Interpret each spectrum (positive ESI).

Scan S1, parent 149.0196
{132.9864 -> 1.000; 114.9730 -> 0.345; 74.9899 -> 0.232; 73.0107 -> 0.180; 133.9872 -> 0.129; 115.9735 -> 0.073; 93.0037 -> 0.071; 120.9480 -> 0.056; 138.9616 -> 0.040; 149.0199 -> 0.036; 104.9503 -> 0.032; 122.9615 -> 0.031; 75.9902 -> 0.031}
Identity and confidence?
Likely inorganic or metal-containing ion. Eluted at 35 s.

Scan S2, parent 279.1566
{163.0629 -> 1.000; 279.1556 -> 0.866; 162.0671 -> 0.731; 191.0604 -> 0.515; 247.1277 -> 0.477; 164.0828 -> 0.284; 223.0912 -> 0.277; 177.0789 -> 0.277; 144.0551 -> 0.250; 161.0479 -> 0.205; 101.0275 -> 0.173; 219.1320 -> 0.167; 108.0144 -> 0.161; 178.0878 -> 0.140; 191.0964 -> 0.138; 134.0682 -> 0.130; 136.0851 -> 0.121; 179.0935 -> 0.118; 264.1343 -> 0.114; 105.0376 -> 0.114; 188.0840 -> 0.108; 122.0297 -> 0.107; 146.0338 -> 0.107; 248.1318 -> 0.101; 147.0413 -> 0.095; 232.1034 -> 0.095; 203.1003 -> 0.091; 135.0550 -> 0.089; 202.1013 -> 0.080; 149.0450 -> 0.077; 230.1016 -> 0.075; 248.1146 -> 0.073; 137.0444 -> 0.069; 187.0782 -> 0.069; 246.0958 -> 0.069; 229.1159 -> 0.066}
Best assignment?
Losses from the precursor: CH4O to 247.1277, C4H8 to 223.0912, C2H4O2 to 219.1320. Formula: undetermined. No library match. Eluted at 44 s.

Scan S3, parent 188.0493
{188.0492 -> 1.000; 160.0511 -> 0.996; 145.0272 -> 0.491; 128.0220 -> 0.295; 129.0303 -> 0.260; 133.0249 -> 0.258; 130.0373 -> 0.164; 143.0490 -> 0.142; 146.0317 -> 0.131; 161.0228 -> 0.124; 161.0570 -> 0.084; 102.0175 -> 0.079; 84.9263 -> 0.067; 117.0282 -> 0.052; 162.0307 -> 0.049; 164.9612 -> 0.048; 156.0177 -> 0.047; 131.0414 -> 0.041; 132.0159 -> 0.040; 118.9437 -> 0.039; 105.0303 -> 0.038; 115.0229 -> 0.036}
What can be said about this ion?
Candidate ion formulas, none certain: C7H11NO3P+ 0.10. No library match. Eluted at 81 s.

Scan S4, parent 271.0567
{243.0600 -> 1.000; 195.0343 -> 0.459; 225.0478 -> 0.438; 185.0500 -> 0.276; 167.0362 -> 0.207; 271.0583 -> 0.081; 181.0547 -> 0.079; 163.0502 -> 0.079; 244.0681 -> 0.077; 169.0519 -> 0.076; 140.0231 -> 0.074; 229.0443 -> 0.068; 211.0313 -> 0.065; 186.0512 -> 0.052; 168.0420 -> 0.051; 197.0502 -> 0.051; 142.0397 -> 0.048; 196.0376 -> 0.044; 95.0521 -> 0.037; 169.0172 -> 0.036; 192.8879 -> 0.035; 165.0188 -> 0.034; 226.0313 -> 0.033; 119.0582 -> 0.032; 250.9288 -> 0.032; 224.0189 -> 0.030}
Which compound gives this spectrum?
Losses from the precursor: CO to 243.0600, CH2O2 to 225.0478. Candidate ion formulas, none certain: C14H11N2O2S+ 0.51. If C14H11N2O2S+: main product ions: 243.0600 C13H11N2OS+, 229.0443 C12H9N2OS+, 225.0478 C13H9N2S+, 211.0313 C12H7N2S+, 163.0502 C8H7N2O2+. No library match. Eluted at 109 s.

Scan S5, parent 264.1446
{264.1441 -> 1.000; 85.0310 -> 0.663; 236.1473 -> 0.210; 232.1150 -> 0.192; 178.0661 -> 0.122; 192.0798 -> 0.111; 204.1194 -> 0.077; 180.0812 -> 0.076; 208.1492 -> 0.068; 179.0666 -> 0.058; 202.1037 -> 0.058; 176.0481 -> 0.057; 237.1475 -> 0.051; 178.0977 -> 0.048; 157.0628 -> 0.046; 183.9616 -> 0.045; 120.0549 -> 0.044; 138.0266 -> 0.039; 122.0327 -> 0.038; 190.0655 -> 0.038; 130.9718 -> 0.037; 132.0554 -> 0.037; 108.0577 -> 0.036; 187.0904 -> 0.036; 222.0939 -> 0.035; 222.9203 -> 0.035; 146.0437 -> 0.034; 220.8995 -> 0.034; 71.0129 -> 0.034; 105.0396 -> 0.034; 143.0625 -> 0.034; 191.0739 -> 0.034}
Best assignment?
Losses from the precursor: CO to 236.1473, CH4O to 232.1150. Small ions: 71.0129 C3H3O2+. Formula: undetermined. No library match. Eluted at 121 s.

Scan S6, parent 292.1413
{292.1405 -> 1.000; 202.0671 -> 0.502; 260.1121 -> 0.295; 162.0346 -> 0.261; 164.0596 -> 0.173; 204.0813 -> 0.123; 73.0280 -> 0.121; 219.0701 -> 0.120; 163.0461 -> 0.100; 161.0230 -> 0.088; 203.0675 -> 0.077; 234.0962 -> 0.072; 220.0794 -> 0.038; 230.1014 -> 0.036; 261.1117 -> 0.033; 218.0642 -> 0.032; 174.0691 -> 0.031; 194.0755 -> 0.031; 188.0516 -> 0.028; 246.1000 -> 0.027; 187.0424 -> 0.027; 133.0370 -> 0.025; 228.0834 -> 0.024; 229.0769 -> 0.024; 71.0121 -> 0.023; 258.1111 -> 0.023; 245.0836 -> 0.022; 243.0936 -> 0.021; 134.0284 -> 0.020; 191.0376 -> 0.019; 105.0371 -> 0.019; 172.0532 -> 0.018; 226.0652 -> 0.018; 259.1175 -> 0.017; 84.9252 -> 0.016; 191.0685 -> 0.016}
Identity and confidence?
Probably not a sample metabolite as such: calcium adduct ion, CaC12H28O3S+. Eluted at 139 s.

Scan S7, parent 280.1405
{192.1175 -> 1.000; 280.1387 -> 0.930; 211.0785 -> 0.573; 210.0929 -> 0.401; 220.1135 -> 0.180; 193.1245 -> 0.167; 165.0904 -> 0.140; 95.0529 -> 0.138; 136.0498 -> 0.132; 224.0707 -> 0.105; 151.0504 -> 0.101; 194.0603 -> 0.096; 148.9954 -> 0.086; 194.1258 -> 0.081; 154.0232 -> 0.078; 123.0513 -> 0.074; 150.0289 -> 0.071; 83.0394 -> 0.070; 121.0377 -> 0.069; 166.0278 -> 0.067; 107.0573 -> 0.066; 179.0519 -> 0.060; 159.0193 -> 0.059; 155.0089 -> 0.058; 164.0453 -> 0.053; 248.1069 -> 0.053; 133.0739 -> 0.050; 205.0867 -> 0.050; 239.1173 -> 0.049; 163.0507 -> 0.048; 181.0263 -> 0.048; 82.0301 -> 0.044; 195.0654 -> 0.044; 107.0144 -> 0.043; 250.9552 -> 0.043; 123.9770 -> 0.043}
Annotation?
Candidate ion formulas, none certain: C15H22NO2S+ 0.14. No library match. Eluted at 165 s.

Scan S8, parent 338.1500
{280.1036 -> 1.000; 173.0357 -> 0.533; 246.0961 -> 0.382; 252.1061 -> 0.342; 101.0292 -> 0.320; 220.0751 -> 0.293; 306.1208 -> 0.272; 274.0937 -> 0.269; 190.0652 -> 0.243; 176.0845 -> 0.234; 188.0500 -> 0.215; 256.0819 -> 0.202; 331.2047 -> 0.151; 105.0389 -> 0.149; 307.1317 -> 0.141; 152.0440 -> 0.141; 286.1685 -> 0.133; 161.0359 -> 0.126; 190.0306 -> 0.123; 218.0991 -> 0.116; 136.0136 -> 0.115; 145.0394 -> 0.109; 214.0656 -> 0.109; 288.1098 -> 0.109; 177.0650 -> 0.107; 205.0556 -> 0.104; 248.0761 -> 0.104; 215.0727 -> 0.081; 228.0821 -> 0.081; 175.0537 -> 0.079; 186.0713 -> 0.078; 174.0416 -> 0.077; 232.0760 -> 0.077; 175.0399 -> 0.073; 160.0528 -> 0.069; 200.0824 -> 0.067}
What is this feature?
Losses from the precursor: CH4O to 306.1208. Formula: undetermined. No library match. Eluted at 169 s.

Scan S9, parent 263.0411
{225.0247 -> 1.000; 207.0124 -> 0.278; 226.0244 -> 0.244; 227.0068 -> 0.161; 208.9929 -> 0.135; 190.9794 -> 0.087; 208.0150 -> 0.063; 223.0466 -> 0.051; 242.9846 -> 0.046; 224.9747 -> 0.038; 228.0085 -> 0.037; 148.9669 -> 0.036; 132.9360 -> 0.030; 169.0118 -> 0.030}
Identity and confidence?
Probably not a sample metabolite as such: iron adduct ion, FeC9H19O3S+. Eluted at 183 s.

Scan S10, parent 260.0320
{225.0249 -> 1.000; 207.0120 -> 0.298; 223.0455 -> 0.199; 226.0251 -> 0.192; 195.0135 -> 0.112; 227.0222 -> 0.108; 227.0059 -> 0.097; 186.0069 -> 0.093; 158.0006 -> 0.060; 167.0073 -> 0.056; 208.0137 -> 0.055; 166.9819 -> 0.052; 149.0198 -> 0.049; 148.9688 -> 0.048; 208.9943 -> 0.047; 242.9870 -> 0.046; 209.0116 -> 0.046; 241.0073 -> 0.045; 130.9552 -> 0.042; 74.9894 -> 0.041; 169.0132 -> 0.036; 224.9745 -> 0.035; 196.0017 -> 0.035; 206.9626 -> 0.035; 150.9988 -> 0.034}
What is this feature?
Candidate ion formulas, none certain: C7H12NNaO6P+ 0.25. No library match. Eluted at 184 s.

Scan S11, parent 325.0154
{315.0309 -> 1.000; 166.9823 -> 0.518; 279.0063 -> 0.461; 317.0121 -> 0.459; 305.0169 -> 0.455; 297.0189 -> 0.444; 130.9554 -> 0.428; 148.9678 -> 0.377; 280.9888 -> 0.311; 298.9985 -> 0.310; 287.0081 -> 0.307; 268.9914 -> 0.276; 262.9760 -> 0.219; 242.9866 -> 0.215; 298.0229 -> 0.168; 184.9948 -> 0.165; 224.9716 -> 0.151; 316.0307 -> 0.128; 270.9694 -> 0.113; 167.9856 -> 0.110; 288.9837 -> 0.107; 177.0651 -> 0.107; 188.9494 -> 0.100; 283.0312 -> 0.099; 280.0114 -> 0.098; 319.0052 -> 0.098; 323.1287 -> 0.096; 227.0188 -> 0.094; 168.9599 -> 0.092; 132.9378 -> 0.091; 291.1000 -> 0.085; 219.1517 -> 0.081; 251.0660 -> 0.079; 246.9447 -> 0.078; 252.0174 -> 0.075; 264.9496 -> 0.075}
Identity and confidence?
Losses from the precursor: CO to 297.0189, CH2O2 to 279.0063. Formula: undetermined. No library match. Eluted at 186 s.

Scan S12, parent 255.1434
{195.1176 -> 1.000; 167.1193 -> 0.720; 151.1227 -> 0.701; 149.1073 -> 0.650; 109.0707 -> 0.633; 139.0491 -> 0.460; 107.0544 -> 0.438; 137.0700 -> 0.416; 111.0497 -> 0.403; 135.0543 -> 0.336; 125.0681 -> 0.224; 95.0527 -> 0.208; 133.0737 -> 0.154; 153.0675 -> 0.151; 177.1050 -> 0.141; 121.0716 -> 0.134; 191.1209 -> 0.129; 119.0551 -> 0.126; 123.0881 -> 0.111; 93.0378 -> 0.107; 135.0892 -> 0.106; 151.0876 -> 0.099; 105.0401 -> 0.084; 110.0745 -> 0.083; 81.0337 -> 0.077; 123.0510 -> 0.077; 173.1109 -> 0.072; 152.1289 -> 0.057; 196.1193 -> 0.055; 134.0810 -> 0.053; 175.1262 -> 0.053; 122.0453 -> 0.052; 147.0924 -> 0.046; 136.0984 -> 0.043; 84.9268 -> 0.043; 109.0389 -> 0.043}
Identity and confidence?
Small ions: 151.1227 C9H15N2+, 134.0810 C5H12NO3+. Formula: undetermined. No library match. Eluted at 190 s.

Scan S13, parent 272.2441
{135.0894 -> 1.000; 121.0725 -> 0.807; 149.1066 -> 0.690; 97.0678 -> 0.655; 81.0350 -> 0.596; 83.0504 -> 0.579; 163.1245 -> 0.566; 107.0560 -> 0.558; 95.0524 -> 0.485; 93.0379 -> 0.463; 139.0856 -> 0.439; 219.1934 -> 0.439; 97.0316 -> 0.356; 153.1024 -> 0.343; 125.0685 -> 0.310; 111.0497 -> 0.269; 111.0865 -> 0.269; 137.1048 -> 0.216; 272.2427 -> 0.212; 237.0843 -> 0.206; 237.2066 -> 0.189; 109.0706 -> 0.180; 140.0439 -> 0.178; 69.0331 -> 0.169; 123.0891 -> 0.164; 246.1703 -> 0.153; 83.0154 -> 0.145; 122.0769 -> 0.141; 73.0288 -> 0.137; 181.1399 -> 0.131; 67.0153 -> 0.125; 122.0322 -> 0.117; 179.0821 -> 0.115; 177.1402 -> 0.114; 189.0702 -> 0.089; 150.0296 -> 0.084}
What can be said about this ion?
Formula: undetermined. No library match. Eluted at 201 s.

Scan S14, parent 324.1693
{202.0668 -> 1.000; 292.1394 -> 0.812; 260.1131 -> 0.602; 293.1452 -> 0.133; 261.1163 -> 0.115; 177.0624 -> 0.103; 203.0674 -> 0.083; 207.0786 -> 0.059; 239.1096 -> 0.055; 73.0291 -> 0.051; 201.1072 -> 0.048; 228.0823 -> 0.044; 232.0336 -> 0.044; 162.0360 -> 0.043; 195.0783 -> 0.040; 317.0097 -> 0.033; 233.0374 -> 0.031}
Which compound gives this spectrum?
Losses from the precursor: CH4O to 292.1394. Small ions: 73.0291 C3H5O2+. Formula: undetermined. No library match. Eluted at 208 s.

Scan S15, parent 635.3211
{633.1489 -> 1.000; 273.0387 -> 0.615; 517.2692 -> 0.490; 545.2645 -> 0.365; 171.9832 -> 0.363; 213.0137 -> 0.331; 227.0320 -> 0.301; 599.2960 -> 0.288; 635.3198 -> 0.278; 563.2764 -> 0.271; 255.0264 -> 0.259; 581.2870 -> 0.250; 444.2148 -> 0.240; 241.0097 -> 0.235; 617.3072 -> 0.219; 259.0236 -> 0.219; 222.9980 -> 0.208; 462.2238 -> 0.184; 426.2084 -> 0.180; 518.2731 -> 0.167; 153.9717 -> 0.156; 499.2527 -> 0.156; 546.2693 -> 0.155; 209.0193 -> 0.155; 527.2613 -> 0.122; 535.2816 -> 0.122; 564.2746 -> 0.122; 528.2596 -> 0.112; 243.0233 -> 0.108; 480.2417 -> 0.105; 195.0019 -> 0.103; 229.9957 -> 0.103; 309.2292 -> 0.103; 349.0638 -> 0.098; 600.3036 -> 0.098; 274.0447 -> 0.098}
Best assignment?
Losses from the precursor: H2O to 617.3072, 2 H2O to 599.2960, 3 H2O to 581.2870. Formula: undetermined. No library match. Eluted at 219 s.

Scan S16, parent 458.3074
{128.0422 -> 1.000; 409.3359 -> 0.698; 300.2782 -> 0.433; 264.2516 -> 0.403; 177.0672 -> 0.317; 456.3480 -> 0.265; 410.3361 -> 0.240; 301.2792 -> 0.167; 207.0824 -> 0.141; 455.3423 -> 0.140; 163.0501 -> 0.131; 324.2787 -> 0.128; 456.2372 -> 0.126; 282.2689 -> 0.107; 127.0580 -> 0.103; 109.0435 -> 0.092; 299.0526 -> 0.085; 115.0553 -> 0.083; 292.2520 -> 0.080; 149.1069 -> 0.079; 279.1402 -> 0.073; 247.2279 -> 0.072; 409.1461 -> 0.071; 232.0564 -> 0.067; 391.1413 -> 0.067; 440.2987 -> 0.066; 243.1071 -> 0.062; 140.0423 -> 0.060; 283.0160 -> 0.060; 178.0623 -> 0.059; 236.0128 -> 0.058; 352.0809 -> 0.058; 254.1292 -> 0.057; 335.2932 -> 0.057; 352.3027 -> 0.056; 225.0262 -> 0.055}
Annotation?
Losses from the precursor: C6H8O6 to 282.2689. Small ions: 115.0553 C9H7+. Formula: undetermined. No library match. Eluted at 260 s.

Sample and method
Organism: Rivulariaceae (cyanobacteria)
MS platform: maXis
Study design: Extracts and solid-phase extraction (SPE) fractions of cyanobacteria (Rivulariaceae) were analysed by LC-MS/MS for molecular networking. The runs include crude extracts, SPE fractions, methanol blanks and QC samples; no treatment comparison is designed.
Preparation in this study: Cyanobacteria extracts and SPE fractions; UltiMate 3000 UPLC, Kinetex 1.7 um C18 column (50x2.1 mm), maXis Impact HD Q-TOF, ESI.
Sample metadata: method: C18 reversed phase LC-MS/MS, maXis Q-TOF, ESI
Project: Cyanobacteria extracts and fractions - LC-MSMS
